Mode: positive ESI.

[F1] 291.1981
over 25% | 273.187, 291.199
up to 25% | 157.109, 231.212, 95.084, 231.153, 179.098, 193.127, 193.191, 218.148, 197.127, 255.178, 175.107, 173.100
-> Neutral losses: H2O to 273.187, 2 H2O to 255.178. C15H31O3S+; most likely C15H30O3S as [M+H]+. No structure assigned. A better scan would help confirm this. It comes off at 4.8 min.

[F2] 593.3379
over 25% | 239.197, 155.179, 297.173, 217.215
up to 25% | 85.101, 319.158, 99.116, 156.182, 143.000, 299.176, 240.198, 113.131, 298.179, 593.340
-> Ion formula probably C26H57O10S2+. Another ion of the same compound would help confirm this. It comes off at 4.9 min.

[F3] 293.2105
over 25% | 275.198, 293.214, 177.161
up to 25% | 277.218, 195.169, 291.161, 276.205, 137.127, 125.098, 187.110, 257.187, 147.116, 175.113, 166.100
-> Neutral losses: H2O to 275.198. No confident formula. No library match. It comes off at 4.9 min.

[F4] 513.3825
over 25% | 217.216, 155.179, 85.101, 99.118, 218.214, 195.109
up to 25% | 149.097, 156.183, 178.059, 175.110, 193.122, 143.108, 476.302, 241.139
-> By mass alone: 155.179 C11H23+, 143.108 C8H15O2+, 85.101 C6H13+. No confident formula. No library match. It comes off at 4.9 min.

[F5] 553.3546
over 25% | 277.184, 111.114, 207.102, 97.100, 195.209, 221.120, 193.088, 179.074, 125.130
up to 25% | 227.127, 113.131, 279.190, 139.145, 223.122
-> The ion at 277.184 would be the monomer if this is a proton-bound dimer. By mass alone: 113.131 C8H17+, 97.100 C7H13+. No confident formula. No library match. It comes off at 4.8 min.

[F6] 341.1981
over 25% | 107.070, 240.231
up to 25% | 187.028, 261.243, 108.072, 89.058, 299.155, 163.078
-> Main product ions: 261.243 C15H33O3+, 187.028 C4H11O6S+, 107.070 C4H11O3+. [M+H]+ of C15H32O6S; a weak lead is 2-(2-undecoxyethoxy)ethyl hydrogen sulfate, CCCCCCCCCCCOCCOCCOS(=O)(=O)O or something close to it. It comes off at 5.0 min.
Possible structures for C15H32O6S [M+H]+ (probability): 2-(2-undecoxyethoxy)ethyl hydrogen sulfate, CCCCCCCCCCCOCCOCCOS(=O)(=O)O: 0.58 | not listed: 0.42

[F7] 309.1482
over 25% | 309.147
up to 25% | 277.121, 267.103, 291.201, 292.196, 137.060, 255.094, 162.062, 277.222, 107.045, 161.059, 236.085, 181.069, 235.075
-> Neutral losses: CH4O to 277.121. Assigned ions: 277.121 C19H17O2+, 161.059 C10H9O2+, 137.060 C8H9O2+. Ion formula probably C20H21O3+. It comes off at 4.8 min.

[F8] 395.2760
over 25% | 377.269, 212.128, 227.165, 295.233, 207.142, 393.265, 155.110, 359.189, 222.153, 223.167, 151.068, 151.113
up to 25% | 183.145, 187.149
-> Ion formula probably C23H39O5+. A better scan would help confirm this. Some main peaks are unassigned, so the spectrum may be mixed. It comes off at 4.5 min.

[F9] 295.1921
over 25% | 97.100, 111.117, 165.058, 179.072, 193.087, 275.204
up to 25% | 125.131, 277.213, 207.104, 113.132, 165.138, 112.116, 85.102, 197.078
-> Ion formula probably C14H31O4S+. A better scan would help confirm this. It comes off at 4.6 min.
Possible structures for C14H30O4S [M+H]+ (probability): sodium-tetradecyl-sulfate, CCCCC(CC)CCC(CC(C)C)OS(=O)(=O)O: 0.17 | 5-hydroxytetradecane-7-sulfonic acid, CCCCCCCC(CC(O)CCCC)S(=O)(=O)O: 0.04 | 7-hydroxytetradecane-5-sulfonic acid, CCCCCCCC(O)CC(CCCC)S(=O)(=O)O: 0.04 | 8-hydroxytetradecane-3-sulfonic acid, CCCCCCC(O)CCCCC(CC)S(=O)(=O)O: 0.04 | 7-hydroxytetradecane-2-sulfonic acid, CCCCCCCC(O)CCCCC(C)S(=O)(=O)O: 0.03 | not listed: 0.68

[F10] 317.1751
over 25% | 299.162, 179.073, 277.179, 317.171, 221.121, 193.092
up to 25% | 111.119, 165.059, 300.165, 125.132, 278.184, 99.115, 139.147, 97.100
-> Ion formula probably C14H30NaO4S+. Another ion of the same compound would help confirm this. It comes off at 4.5 min.

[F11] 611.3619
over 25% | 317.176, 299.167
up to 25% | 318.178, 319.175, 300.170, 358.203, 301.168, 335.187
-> Ion formula probably C28H60NaO8S2+. It comes off at 4.6 min.

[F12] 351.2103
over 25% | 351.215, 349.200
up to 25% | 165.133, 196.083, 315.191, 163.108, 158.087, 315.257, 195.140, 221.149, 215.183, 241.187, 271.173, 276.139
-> Neutral losses: 2 H2O to 315.191. No confident formula. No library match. It comes off at 4.5 min.

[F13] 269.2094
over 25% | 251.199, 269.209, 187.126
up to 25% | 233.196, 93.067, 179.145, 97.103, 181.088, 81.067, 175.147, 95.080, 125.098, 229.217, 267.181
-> Neutral losses: H2O to 251.199. Ion formula probably C16H29O3+. A better scan would help confirm this. It comes off at 4.6 min.

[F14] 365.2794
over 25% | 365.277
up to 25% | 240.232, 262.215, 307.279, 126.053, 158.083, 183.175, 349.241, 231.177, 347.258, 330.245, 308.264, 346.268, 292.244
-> [M+Na]+ of C19H38N2O3; a weak lead is Lauramidopropyl betaine, CCCCCCCCCCCC(=O)NCCC[N+](C)(C)CC(=O)[O-] or something close to it. A better scan would help confirm this. It comes off at 4.7 min.
Possible structures for C19H38N2O3 [M+Na]+ (probability): Lauramidopropyl betaine, CCCCCCCCCCCC(=O)NCCC[N+](C)(C)CC(=O)[O-]: 0.56 | not listed: 0.44

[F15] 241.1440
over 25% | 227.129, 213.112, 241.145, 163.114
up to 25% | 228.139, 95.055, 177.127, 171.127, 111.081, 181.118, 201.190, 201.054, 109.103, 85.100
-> Neutral losses: C2H4 to 213.112. Ion formula probably C13H21O4+. A better scan would help confirm this. It comes off at 4.5 min.
Possible structures for C13H20O4 [M+H]+ (probability): C=C(CO)C1(CO)C2CCC1C(OC(C)=O)C2: 0.05 | methyl 2-hydroxy-4-oxo-6-pentylcyclohex-2-ene-1-carboxylate, CCCCCC1CC(=O)C=C(O)C1C(=O)OC: 0.03 | COC(=O)C1=C(O)C2(C)C(O)CCC2(C)CC1: 0.03 | not listed: 0.89

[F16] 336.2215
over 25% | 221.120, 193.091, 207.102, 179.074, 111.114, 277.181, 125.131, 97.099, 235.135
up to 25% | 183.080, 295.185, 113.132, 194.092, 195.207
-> By mass alone: 125.131 C9H17+, 113.132 C8H17+. No confident formula. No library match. It comes off at 4.6 min.

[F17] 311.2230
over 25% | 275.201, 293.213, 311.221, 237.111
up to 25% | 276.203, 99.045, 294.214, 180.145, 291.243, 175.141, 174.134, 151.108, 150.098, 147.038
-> Neutral losses: H2O to 293.213, 2 H2O to 275.201. Assigned ions: 293.213 C18H29O3+, 275.201 C18H27O2+, 99.045 C5H7O2+. C18H31O4+; most likely C18H30O4 as [M+H]+. No structure assigned. It comes off at 4.9 min.

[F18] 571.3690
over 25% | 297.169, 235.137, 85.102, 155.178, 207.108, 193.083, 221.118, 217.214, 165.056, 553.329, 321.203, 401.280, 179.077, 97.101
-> Ion formula probably C28H59O7S2+. Another ion of the same compound would help confirm this. It comes off at 4.8 min.

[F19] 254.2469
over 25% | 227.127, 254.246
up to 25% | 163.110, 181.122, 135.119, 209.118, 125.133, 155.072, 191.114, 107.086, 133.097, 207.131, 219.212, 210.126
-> Composition C16H32NO+; not identified further. A better scan would help confirm this. Some main peaks are unassigned, so the spectrum may be mixed. It comes off at 4.9 min.

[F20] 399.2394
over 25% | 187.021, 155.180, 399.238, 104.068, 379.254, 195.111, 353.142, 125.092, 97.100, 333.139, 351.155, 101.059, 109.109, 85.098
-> By mass alone: 155.180 C11H23+, 97.100 C7H13+. No confident formula. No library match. It comes off at 4.9 min.

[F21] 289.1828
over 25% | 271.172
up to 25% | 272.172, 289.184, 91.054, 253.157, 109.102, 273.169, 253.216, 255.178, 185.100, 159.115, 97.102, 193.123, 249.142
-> Neutral losses: H2O to 271.172. C15H29O3S+; most likely C15H28O3S as [M+H]+. No structure assigned. A better scan would help confirm this. It comes off at 4.5 min.

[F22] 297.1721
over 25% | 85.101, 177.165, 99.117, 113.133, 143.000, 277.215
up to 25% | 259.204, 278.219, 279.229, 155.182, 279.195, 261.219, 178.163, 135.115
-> By mass alone: 113.133 C8H17+, 99.117 C7H15+, 85.101 C6H13+. Formula candidates: C16H26ClN2O+ 0.27. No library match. It comes off at 4.8 min.

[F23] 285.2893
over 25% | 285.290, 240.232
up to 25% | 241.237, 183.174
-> Neutral losses: C2H7N to 240.232. Likely N-[3-(Dimethylamino)propyl]dodecanamide, CCCCCCCCCCCC(=O)NCCCN(C)C or a close isomer (C17H36N2O, [M+H]+). It comes off at 5.0 min.
Possible structures for C17H36N2O [M+H]+ (probability): N-[3-(Dimethylamino)propyl]dodecanamide, CCCCCCCCCCCC(=O)NCCCN(C)C: 0.90 | not listed: 0.10

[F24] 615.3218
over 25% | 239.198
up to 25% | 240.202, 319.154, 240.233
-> Ion formula probably C26H56NaO10S2+. Class: Organic sulfuric acids and derivatives. It comes off at 4.9 min.
Possible structures for C13H28O5S [2M+Na]+ (probability): 13-hydroxytridecyl hydrogen sulfate, O=S(=O)(O)OCCCCCCCCCCCCCO: 0.08 | CCCCCCCCCCOCCCOS(=O)(=O)O (in silico): 0.03 | not listed: 0.89

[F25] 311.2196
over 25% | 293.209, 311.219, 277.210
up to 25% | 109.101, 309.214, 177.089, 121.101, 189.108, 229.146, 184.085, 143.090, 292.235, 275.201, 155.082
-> Neutral losses: H2O to 293.209. Composition C18H31O4+; not identified further. A better scan would help confirm this. Some main peaks are unassigned, so the spectrum may be mixed. It comes off at 5.0 min.

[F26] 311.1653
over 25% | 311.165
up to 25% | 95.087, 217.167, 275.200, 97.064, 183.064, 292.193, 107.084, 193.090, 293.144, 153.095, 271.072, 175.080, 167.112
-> Ion formula probably C15H28NaO3S+. Another ion of the same compound would help confirm this. It comes off at 4.5 min.

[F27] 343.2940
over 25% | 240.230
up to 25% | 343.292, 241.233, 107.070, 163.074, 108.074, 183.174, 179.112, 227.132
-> Composition C19H39N2O3+; not identified further. A better scan would help confirm this. Some main peaks are unassigned, so the spectrum may be mixed. It comes off at 5.0 min.

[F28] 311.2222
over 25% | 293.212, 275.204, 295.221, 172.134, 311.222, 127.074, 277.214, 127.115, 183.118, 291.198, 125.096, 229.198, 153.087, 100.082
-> Neutral losses: H2O to 293.212. Main product ions: 293.212 C18H29O3+, 127.074 C7H11O2+, 125.096 C8H13O+. Ion formula probably C18H31O4+. Some main peaks are unassigned, so the spectrum may be mixed. It comes off at 4.5 min.

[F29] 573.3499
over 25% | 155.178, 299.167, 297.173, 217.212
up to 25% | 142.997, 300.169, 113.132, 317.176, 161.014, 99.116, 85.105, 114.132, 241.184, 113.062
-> By mass alone: 155.178 C11H23+, 142.997 C5H3O5+, 113.132 C8H17+, 99.116 C7H15+. No confident formula. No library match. It comes off at 4.9 min.

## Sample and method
Source: Homo sapiens
Acquired on: maXis
Preparation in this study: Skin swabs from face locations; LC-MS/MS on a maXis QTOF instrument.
Time: day 14, 24 hours after use
Material: facial skin swab
Treatment: Colgate facial cleanser
Project: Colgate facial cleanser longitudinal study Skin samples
Keywords: Facial cleanser, skin, temporal
